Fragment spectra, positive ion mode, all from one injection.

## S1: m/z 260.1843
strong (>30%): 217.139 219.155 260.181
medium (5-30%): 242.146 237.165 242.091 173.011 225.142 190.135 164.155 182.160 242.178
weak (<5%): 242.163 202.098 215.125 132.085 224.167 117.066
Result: Best ion formula, uncertain: C13H26NO4+. Another ion of the same compound would help confirm this. Much of the strong signal is not assigned to this ion. Retention time: 16.8 min.

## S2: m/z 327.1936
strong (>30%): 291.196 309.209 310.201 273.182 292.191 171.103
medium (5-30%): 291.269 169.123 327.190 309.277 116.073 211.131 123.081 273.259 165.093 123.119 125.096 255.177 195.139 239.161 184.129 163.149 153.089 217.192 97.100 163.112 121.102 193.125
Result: Best ion formula, uncertain: C19H28NaO3+. Retention time: 16.8 min.

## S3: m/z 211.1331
strong (>30%): 211.132 [C12H19O3+ precursor] 193.124 [C12H17O2+]
medium (5-30%): 175.113 [C12H15O+] 193.159 111.079 131.085 [C10H11+] 133.099 157.105 147.113 105.031
weak (<5%): 95.053 165.133 153.090 137.962 83.089 169.066 81.029 165.171 135.115 137.105 124.025 119.085 [C9H11+] 99.045 [C5H7O2+] 169.038 165.052 137.974 123.025 109.104
Result: C12H19O3+; most likely C12H18O3 as [M+H]+. No structure assigned. Retention time: 16.8 min.
Structure candidates for C12H18O3 [M+H]+, most likely first: Jasmonic acid, CCC=CCC1C(=O)CCC1CC(=O)O 0.07; CC1C(=O)CCC2(C)C(=O)CCCC12O 0.05; 3-(1-hydroxy-2,2,3-trimethylcyclopentyl)-2H-furan-5-one, CC1CCC(O)(C2=CC(=O)OC2)C1(C)C 0.03; something else 0.85

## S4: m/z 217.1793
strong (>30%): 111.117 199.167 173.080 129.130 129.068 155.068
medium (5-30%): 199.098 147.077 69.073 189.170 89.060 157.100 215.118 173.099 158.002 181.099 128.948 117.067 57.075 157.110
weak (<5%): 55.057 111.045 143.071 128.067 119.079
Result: Best ion formula, uncertain: C12H25O3+. Another ion of the same compound would help confirm this. Retention time: 16.8 min.

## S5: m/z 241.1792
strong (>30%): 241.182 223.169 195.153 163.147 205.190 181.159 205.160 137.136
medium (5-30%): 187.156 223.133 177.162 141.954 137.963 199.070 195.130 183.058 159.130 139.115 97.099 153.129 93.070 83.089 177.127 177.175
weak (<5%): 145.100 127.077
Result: Best ion formula, uncertain: C14H25O3+. Retention time: 16.8 min.

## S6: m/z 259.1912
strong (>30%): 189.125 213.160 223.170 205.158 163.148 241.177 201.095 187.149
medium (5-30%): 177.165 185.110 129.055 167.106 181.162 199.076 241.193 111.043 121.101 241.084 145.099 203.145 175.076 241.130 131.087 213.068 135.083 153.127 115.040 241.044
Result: Best ion formula, uncertain: C14H27O4+. A better scan would help confirm this. Retention time: 16.8 min.

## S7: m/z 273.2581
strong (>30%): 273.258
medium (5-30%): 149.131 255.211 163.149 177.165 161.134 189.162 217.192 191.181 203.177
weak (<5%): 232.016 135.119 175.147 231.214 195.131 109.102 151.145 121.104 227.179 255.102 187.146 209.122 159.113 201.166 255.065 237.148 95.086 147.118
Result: Composition C20H33+; not identified further. Retention time: 16.8 min.

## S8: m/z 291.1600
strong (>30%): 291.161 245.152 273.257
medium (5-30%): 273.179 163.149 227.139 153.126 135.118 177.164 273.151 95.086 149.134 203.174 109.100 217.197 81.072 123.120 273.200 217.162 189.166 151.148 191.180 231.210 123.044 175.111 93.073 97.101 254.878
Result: Composition C17H23O4+; not identified further. A better scan would help confirm this. Retention time: 16.8 min.

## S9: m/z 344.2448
strong (>30%): 212.164 [C12H22NO2+] 291.197 [C18H27O3+]
medium (5-30%): 211.133 [C12H19O3+] 194.151 309.161 202.110 [C9H16NO4+] 309.209 [C18H29O4+] 207.101 273.190 156.097 327.194 195.139 [C12H19O2+] 273.176 316.141 135.081 [C9H11O+] 326.176 194.164 225.107 193.128 254.053 252.198 [C15H26NO2+] 215.142 [C15H19O+]
weak (<5%): 284.188 [C15H26NO4+] 123.116 [C9H15+] 326.254 251.165 [C15H23O3+] 309.181 143.098
Result: Best ion formula, uncertain: C18H34NO5+. A better scan would help confirm this. Retention time: 16.8 min.

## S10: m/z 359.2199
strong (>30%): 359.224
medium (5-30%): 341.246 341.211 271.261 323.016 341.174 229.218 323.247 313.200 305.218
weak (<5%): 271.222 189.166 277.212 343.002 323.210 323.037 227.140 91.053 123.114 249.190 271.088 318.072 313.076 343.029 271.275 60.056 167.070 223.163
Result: Losses from the precursor: H2O to 341.211, HCl to 323.247. No formula scored well. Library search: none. Retention time: 16.9 min.

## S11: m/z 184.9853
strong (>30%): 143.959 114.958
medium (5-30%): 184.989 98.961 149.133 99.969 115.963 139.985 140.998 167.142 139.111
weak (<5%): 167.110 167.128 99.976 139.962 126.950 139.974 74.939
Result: Reads as inorganic or metal-containing ion. Retention time: 16.9 min.

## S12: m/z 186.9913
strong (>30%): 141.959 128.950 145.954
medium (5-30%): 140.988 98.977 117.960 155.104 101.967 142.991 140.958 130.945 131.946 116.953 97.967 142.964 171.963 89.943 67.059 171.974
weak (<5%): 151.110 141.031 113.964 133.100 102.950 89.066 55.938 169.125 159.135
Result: Reads as inorganic or metal-containing ion. Retention time: 16.9 min.

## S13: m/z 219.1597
strong (>30%): 201.149 [C11H21O3+] 127.112 [C8H15O+]
medium (5-30%): 217.138 145.120 57.073 203.147 109.102 [C8H13+] 173.035
weak (<5%): 173.092 67.061 59.033
Result: A weak lead: MG 8:0, C11H22O4, [M+H]+. Retention time: 16.9 min.

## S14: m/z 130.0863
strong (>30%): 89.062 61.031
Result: Composition C6H12NO2+; not identified further. A better scan would help confirm this. Much of the strong signal is not assigned to this ion. Retention time: 16.9 min.

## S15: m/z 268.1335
strong (>30%): 268.134 [C17H18NO2+ precursor] 131.049 [C9H7O+]
medium (5-30%): 250.130 233.138
weak (<5%): 136.062 222.166 154.975 121.070 121.061 204.142 240.135 233.122 233.159 226.991 220.158 187.154 181.070 159.981
Result: Best ion formula, uncertain: C17H18NO2+. Retention time: 16.9 min.

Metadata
Mass spectrometer: TripleTOF 5600
Study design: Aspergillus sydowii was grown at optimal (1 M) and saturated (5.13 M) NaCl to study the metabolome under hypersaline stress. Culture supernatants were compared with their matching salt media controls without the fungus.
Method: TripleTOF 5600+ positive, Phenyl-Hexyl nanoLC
Run type: pooled QC
Project: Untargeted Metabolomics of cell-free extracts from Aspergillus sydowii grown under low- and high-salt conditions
